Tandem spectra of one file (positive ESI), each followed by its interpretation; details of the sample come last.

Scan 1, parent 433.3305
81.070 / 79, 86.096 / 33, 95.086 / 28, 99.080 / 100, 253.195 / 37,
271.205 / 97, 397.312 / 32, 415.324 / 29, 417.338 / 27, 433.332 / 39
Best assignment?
Low-mass fragments fit 95.086 C7H11+, 86.096 C5H12N+, 81.070 C6H9+. Often a marker: 86.096 (leucine or isoleucine immonium); isomers are possible. RT = 3.4 min

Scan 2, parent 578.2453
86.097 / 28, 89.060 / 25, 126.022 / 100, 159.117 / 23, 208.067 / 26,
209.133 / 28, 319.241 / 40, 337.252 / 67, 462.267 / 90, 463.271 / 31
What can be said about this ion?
[M+H-H2O]+ of C26H45NO10S2; a weak lead is 3-Sulfocholyltaurine, CC(CCC(=O)NCCS(=O)(=O)O)C1CCC2C3C(O)CC4CC(OS(=O)(=O)O)CCC4(C)C3CC(O)C12C or something close to it. Class: Steroids and steroid derivatives. RT = 3.4 min.
Ranked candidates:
3-Sulfocholyltaurine, CC(CCC(=O)NCCS(=O)(=O)O)C1CCC2C3C(O)CC4CC(OS(=O)(=O)O)CCC4(C)C3CC(O)C12C as [M+H-H2O]+ (0.20)
CC(CCC(=O)NCCS(=O)(=O)O)C1CCC2C3C(OS(=O)(=O)O)CC4CC(O)CCC4(C)C3CC(O)C12C as [M+H-H2O]+ (0.07)
CC(CCC(=O)NCCS(=O)(=O)O)C1CCC2C3C(O)C=C4CC(OS(=O)(=O)O)CCC4(C)C3CCC12C as [M+H]+ (0.06)
something else (0.67)
Peak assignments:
462.267 = C22H40NO9+ (C4H4S2 lost)
337.252 = C24H33O+
319.241 = C24H31+
209.133 = C16H17+
159.117 = C12H15+
126.022 = C2H8NO3S+
89.060 = C4H9O2+
86.097 = C5H12N+

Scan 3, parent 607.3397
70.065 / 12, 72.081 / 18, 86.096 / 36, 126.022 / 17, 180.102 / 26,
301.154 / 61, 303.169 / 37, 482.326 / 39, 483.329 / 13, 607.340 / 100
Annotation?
Low-mass fragments fit 86.096 C5H12N+, 72.081 C4H10N+, 70.065 C4H8N+. Often a marker: 86.096 (leucine or isoleucine immonium), 70.065 (proline immonium); isomers are possible. RT = 3.4 min

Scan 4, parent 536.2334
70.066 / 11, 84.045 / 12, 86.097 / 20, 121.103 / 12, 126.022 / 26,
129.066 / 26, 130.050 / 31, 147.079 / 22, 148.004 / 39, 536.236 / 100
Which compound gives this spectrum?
Low-mass fragments fit 130.050 C5H8NO3+, 86.097 C5H12N+, 84.045 C4H6NO+, 70.066 C4H8N+. Often a marker: 86.097 (leucine or isoleucine immonium), 84.045 (glutamate or glutamine fragment), 70.066 (proline immonium); isomers are possible. RT = 3.4 min

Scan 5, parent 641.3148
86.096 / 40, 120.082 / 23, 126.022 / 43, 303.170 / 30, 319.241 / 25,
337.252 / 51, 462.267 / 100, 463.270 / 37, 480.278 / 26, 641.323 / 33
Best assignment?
Low-mass fragments fit 86.096 C5H12N+. Often a marker: 86.096 (leucine or isoleucine immonium); isomers are possible. RT = 3.4 min

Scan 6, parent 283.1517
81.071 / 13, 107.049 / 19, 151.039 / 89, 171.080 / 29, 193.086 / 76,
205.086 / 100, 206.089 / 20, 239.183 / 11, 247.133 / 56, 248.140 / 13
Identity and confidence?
Ion C15H23O5+, likely [M+H]+ of C15H22O5; structure open. RT = 3.4 min.
Peak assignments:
248.140 = C15H20O3+•
247.133 = C15H19O3+ (2 H2O lost)
205.086 = C12H13O3+ (C3H10O2 lost)
193.086 = C11H13O3+ (C4H10O2 lost)
171.080 = C12H11O+ (C3H12O4 lost)
151.039 = C8H7O3+ (C7H16O2 lost)
107.049 = C7H7O+ (C8H16O4 lost)
81.071 = C6H9+

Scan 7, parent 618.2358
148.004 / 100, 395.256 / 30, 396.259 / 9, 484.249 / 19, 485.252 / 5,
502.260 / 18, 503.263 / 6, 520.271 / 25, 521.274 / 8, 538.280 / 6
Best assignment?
[M+Na]+ of C26H45NO10S2; a weak lead is 3-Sulfocholyltaurine, CC(CCC(=O)NCCS(=O)(=O)O)C1CCC2C3C(O)CC4CC(OS(=O)(=O)O)CCC4(C)C3CC(O)C12C or something close to it. Class: Steroids and steroid derivatives. RT = 3.4 min.
Ranked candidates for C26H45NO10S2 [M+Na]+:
3-Sulfocholyltaurine, CC(CCC(=O)NCCS(=O)(=O)O)C1CCC2C3C(O)CC4CC(OS(=O)(=O)O)CCC4(C)C3CC(O)C12C (0.14)
CC(CCC(=O)NCCS(=O)(=O)O)C1CCC2C3C(OS(=O)(=O)O)CC4CC(O)CCC4(C)C3CC(O)C12C (0.09)
CC(CCC(=O)NCCS(=O)(=O)O)C1CCC2C3C(OS(=O)(=O)O)C(O)C4CC(O)CCC4(C)C3CCC12C (0.07)
something else (0.70)
Peak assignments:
538.280 = C26H45NNaO7S+ (SO3 lost)
520.271 = C26H43NNaO6S+ (H2O4S lost)

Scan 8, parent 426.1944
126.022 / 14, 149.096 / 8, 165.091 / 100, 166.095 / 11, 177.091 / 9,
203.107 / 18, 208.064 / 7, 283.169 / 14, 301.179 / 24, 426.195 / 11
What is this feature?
Ion C21H32NO6S+, likely [M+H]+ of C21H31NO6S; structure open. RT = 3.4 min.
Peak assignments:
426.195 = precursor
301.179 = C19H25O3+ (C2H7NO3S lost)
283.169 = C19H23O2+ (C2H9NO4S lost)
208.064 = C7H14NO4S+
203.107 = C13H15O2+
177.091 = C11H13O2+
165.091 = C10H13O2+
149.096 = C10H13O+
126.022 = C2H8NO3S+

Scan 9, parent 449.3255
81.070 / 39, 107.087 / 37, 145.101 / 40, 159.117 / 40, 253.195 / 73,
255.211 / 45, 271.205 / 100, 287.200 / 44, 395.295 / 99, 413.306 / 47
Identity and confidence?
Neutral losses: 2 H2O to 413.306, 3 H2O to 395.295. Low-mass fragments fit 159.117 C12H15+, 145.101 C11H13+, 107.087 C8H11+, 81.070 C6H9+. RT = 3.5 min

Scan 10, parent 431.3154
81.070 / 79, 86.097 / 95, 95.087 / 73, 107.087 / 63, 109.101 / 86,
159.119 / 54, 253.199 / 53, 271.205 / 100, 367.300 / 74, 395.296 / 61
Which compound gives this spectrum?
Neutral losses: 2 H2O to 395.296, CH2O2 + H2O to 367.300. Low-mass fragments fit 109.101 C8H13+, 107.087 C8H11+, 95.087 C7H11+, 86.097 C5H12N+, 81.070 C6H9+. Often a marker: 86.097 (leucine or isoleucine immonium); isomers are possible. RT = 3.5 min

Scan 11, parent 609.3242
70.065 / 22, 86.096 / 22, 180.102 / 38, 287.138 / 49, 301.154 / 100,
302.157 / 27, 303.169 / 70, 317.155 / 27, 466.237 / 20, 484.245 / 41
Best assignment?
Ion C33H45N4O7+, likely [M+H]+ of C33H44N4O7; structure open. RT = 3.5 min.
Ranked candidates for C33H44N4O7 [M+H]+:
CCC1=C(C)C(Cc2[nH]c(Cc3[nH]c(CC4NC(=O)C(C)=C4CCO)c(C)c3CCC(=O)O)c(CCC(=O)O)c2C)NC1=O (0.10)
something else (0.90)
Peak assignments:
484.245 = C26H34N3O6+ (C7H11NO lost)
317.155 = C22H21O2+
303.169 = C17H23N2O3+
301.154 = C17H21N2O3+
287.138 = C16H19N2O3+
180.102 = C10H14NO2+
86.096 = C5H12N+
70.065 = C4H8N+

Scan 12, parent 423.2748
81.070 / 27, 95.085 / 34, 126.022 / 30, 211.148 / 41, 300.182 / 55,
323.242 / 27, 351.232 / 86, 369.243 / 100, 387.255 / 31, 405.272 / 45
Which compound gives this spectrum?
Neutral losses: 2 H2O to 387.255, 3 H2O to 369.243. Low-mass fragments fit 95.085 C7H11+, 81.070 C6H9+. RT = 3.5 min

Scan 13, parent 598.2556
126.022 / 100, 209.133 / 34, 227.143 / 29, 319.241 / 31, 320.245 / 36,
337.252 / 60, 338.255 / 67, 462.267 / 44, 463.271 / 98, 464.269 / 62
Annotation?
Not annotated. RT = 3.6 min

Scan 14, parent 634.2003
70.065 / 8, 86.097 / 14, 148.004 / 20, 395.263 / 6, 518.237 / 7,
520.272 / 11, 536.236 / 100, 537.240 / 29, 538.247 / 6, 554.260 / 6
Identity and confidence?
Low-mass fragments fit 86.097 C5H12N+, 70.065 C4H8N+. RT = 3.6 min

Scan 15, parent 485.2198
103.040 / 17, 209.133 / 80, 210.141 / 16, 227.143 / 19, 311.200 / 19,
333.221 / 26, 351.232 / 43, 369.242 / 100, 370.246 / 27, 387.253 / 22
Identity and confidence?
Ion C24H37O8S+, likely [M+H]+ of C24H36O8S; structure open. Class: Steroids and steroid derivatives. RT = 3.6 min.
Peak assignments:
387.253 = C24H35O4+ (H2O4S lost)
311.200 = C21H27O2+ (C3H10O6S lost)
227.143 = C16H19O+
210.141 = C16H18+•
209.133 = C16H17+
103.040 = C4H7O3+

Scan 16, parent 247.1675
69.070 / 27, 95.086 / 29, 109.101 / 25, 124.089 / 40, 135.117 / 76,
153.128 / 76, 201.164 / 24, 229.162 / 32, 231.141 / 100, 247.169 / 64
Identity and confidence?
Ion formula C16H23O2+; adduct and structure open. RT = 3.6 min.
Ranked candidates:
10-phenoxydecanoic acid, O=C(O)CCCCCCCCCOc1ccccc1 as [M+H-H2O]+ (0.06)
C=CCCCCCCCC(=O)Oc1ccccc1 as [M+H]+ (in silico) (0.05)
something else (0.89)
Peak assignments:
247.169 = precursor
201.164 = C15H21+ (CH2O2 lost)
153.128 = C10H17O+ (C6H6O lost)
135.117 = C10H15+ (C6H8O2 lost)
109.101 = C8H13+ (C8H10O2 lost)
95.086 = C7H11+ (C9H12O2 lost)
69.070 = C5H9+ (C11H14O2 lost)

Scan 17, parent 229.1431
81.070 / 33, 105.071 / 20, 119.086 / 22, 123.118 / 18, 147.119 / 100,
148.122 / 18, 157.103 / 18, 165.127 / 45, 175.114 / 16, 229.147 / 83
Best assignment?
Neutral losses: CH2O2 + H2O to 165.127. Low-mass fragments fit 81.070 C6H9+. RT = 3.6 min

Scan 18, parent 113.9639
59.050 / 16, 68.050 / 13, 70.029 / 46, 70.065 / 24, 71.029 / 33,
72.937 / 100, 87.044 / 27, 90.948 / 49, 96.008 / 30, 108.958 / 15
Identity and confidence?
Reads as iron adduct ion (FeC2H4NO+). RT = 3.6 min

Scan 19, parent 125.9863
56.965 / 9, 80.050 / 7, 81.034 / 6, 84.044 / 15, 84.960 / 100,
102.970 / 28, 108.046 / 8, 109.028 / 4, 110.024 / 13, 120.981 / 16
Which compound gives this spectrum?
Reads as calcium adduct ion (CaC3H4NO2+). RT = 3.6 min

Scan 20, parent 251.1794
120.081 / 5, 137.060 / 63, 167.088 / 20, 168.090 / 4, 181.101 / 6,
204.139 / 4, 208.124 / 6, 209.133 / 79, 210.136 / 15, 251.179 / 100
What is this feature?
Neutral losses: C3H6 to 209.133. RT = 3.6 min

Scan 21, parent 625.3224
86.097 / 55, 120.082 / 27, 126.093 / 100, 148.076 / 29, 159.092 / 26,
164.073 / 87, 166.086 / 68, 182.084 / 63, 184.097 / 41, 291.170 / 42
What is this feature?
Best ion formula, uncertain: C33H45N4O8+. RT = 3.6 min.
Peak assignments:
291.170 = C16H23N2O3+
184.097 = C9H14NO3+
182.084 = C12H10N2+•
166.086 = C9H12NO2+
159.092 = C10H11N2+
148.076 = C9H10NO+
86.097 = C5H12N+

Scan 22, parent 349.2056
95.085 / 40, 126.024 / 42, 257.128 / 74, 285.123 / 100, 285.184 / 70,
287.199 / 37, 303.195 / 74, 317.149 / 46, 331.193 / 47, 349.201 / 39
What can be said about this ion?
Low-mass fragments fit 95.085 C7H11+. RT = 3.6 min

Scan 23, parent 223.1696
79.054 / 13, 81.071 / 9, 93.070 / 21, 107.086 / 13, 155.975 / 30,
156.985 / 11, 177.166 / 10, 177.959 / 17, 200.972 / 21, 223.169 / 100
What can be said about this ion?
Ion C14H23O2+, likely [M+H]+ of C14H22O2; structure open. RT = 3.7 min

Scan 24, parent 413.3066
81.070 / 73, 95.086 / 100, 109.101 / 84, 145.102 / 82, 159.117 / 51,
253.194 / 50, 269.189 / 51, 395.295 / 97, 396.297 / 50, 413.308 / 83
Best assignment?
Neutral losses: H2O to 395.295. Low-mass fragments fit 159.117 C12H15+, 145.102 C11H13+, 109.101 C8H13+, 95.086 C7H11+, 81.070 C6H9+. RT = 3.7 min

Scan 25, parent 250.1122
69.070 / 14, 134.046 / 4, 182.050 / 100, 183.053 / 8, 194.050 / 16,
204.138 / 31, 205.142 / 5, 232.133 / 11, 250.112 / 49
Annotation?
Tentatively N-(3-methylbut-2-enyl)-2-methylsulfanyl-7H-purin-6-amine, CSc1nc(NCC=C(C)C)c2[nH]cnc2n1 (C11H15N5S, [M+H]+). RT = 3.7 min.
Ranked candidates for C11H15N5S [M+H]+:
N-(3-methylbut-2-enyl)-2-methylsulfanyl-7H-purin-6-amine, CSc1nc(NCC=C(C)C)c2[nH]cnc2n1 (0.69)
something else (0.31)
Peak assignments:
250.112 = precursor
204.138 = C11H16N4+•
194.050 = C7H8N5S+ (C4H8 lost)
182.050 = C6H8N5S+ (C5H8 lost)
69.070 = C5H9+ (C6H7N5S lost)

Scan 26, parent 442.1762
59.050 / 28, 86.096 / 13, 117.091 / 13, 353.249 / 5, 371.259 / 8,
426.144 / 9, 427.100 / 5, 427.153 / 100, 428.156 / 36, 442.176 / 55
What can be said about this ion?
Low-mass fragments fit 86.096 C5H12N+, 59.050 C3H7O+. RT = 3.7 min

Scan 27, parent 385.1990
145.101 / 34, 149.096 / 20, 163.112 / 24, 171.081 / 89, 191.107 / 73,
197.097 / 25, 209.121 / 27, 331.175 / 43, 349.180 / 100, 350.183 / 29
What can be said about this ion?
Best ion formula, uncertain: C23H29O5+. RT = 3.7 min.
Peak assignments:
349.180 = C23H25O3+ (2 H2O lost)
197.097 = C14H13O+ (C9H16O4 lost)
191.107 = C12H15O2+ (C11H14O3 lost)
171.081 = C12H11O+
163.112 = C11H15O+
149.096 = C10H13O+
145.101 = C11H13+

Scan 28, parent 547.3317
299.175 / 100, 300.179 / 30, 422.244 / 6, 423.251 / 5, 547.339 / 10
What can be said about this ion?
Best ion formula, uncertain: C32H43N4O4+. A better scan would help confirm this. RT = 3.7 min.
Peak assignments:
423.251 = C27H35O4+ (C5H8N4 lost)
422.244 = C25H32N3O3+ (C7H11NO lost)
299.175 = C18H23N2O2+

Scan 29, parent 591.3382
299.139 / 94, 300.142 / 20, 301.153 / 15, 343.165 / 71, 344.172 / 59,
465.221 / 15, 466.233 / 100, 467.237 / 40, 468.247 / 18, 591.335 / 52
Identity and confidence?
Not annotated. RT = 3.7 min

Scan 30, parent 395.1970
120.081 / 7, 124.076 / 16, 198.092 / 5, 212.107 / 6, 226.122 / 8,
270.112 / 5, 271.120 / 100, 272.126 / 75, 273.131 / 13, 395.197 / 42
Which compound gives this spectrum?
Best ion formula, uncertain: C23H27N2O4+. RT = 3.7 min.
Peak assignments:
395.197 = precursor
272.126 = C16H18NO3+ (C7H9NO lost)
271.120 = C16H17NO3+•
270.112 = C16H16NO3+ (C7H11NO lost)
226.122 = C15H16NO+ (C8H11NO3 lost)
212.107 = C14H14NO+ (C9H13NO3 lost)
198.092 = C13H12NO+ (C10H15NO3 lost)
124.076 = C7H10NO+
120.081 = C8H10N+

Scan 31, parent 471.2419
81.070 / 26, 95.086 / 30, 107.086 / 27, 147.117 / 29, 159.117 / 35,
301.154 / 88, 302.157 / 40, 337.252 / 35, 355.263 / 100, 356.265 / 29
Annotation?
Best ion formula, uncertain: C24H39O7S+. Class: Steroids and steroid derivatives. RT = 3.7 min.
Peak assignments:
159.117 = C12H15+
147.117 = C11H15+
107.086 = C8H11+
95.086 = C7H11+
81.070 = C6H9+

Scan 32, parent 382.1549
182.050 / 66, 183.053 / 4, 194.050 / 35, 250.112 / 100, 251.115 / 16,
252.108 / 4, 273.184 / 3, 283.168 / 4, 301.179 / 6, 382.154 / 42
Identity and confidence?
Likely CSc1nc(NCC=C(C)C)c2ncn(C3OC(CO)C(O)C3O)c2n1 (C16H23N5O4S, [M+H]+). Class: Purine nucleosides. RT = 3.7 min.
Ranked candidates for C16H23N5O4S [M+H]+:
CSc1nc(NCC=C(C)C)c2ncn(C3OC(CO)C(O)C3O)c2n1 (0.74)
something else (0.26)
Peak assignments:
382.154 = precursor
250.112 = C11H16N5S+ (C5H8O4 lost)
194.050 = C7H8N5S+ (C9H16O4 lost)
182.050 = C6H8N5S+

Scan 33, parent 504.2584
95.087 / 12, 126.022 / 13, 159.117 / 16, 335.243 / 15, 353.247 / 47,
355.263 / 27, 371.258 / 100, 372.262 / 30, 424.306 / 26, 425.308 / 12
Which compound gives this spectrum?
Best ion formula, uncertain: C24H42NO8S+. RT = 3.8 min

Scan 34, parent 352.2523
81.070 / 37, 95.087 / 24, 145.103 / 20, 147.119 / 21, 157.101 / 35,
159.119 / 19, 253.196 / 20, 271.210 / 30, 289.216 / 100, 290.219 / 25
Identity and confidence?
Low-mass fragments fit 95.087 C7H11+, 81.070 C6H9+. RT = 3.8 min

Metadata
Species: Mus musculus
Mass spectrometer: Q-Exactive
Preparation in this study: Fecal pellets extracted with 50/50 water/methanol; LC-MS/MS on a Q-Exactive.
Treatment: intermittent hypoxia (IHH)
Medium: high-fat diet
Genotype: LDLR knockout
Cage: 5
Dose: 6 weeks
Setting: In chamber
Material: feces
Extract: 50/50 water/methanol
Time: collection 2
Latitude and longitude as deposited: 32.84 N, 117.26 W
Study: Mouse Fecal Metabolites
Keywords: Mouse, Fecal, Feces
